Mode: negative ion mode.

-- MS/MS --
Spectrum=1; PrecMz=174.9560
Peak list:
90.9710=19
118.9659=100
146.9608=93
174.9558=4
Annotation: Probably not a sample metabolite as such: calcium adduct ion, CaC3H3O6-. Retention 3.7 min. Collision energy 35.

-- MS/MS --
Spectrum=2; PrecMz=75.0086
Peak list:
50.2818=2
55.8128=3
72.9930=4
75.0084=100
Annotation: Composition C2H3O3-; not identified further. A better scan would help confirm this. Retention 3.7 min. Collision energy 35.

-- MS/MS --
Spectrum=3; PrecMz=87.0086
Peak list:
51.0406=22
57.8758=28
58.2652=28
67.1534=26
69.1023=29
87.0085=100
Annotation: Composition C3H3O3-; not identified further. May be an in-source fragment. Much of the strong signal is not assigned to this ion. Retention 3.7 min. Collision energy 35.

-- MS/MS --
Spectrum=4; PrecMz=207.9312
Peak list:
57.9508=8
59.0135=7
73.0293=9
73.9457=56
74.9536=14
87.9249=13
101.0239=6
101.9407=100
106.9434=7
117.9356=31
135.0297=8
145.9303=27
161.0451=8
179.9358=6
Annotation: Likely inorganic or metal-containing ion. Retention 3.7 min. Collision energy 35.

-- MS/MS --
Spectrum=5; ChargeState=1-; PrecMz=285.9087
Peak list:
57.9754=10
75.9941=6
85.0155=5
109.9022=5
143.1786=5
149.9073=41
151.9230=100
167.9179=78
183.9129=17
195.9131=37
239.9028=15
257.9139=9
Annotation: Likely inorganic or metal-containing ion. Retention 3.7 min. Collision energy 35.

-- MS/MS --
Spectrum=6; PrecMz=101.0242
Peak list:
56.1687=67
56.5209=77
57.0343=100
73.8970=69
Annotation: Ion formula probably C4H5O3-. A better scan would help confirm this. Much of the strong signal is not assigned to this ion. The spectrum may be mixed. Retention 3.7 min. Collision energy 35.

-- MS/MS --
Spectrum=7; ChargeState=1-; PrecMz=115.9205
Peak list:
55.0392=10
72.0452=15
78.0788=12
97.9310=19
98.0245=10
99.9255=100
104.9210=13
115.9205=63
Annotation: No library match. No formula scored well. Retention 3.7 min. Collision energy 35.

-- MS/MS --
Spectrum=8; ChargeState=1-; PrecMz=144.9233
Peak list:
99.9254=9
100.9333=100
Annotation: Likely inorganic or metal-containing ion. Retention 3.7 min. Collision energy 35.

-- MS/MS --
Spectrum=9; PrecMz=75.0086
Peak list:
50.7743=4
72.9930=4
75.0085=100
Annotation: Composition C2H3O3-; not identified further. A better scan would help confirm this. Retention 3.8 min. Collision energy 35.

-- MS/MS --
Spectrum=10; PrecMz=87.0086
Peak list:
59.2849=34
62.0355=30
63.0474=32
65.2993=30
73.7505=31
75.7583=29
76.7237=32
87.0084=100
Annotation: Composition C3H3O3-; not identified further. May be an in-source fragment. Much of the strong signal is not assigned to this ion. Retention 3.8 min. Collision energy 35.

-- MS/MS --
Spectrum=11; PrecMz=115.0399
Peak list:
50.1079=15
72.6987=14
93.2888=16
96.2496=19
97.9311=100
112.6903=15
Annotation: Composition C5H7O3-; not identified further. May be an in-source fragment. Much of the strong signal is not assigned to this ion. The spectrum may be mixed. Retention 3.8 min. Collision energy 35.

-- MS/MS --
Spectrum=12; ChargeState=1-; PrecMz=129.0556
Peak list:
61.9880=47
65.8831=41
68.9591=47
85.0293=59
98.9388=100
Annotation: Ion formula probably C6H9O3-. Much of the strong signal is not assigned to this ion. Retention 3.8 min. Collision energy 35.

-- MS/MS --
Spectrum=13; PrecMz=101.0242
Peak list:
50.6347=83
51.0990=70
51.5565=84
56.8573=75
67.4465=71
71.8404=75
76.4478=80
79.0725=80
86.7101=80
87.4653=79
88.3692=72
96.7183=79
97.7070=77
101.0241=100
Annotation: Ion formula probably C4H5O3-. A better scan would help confirm this. Much of the strong signal is not assigned to this ion. The spectrum may be mixed. Retention 3.8 min. Collision energy 35.

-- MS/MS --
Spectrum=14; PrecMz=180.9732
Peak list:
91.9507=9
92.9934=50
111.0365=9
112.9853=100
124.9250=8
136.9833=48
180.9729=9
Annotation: [M-H+HCOONa]- of C2HF3O2; best candidate, uncertain: Trifluoroacetic acid, O=C(O)C(F)(F)F. This ion alone may not settle the call. The spectrum may be mixed. Retention 3.8 min. Collision energy 35.
Assigned peaks: 112.9853 C2F3O2- (loss of CHNaO2); 136.9833 C2HF3NaO2- (loss of CO2); 180.9729 C3HF3NaO4- precursor

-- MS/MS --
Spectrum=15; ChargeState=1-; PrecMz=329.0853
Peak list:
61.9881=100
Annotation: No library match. No formula scored well. Retention 3.8 min. Collision energy 35.

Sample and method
Sample origin: Homo sapiens
Acquired on: Thermo Fusion Tribrid Orbitrap
Study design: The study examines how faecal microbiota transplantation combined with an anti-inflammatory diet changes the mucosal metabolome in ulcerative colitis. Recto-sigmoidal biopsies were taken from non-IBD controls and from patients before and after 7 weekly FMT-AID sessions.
Treatment: none (non-IBD control)
Material: colon biopsy
Clinical group: non-IBD control
This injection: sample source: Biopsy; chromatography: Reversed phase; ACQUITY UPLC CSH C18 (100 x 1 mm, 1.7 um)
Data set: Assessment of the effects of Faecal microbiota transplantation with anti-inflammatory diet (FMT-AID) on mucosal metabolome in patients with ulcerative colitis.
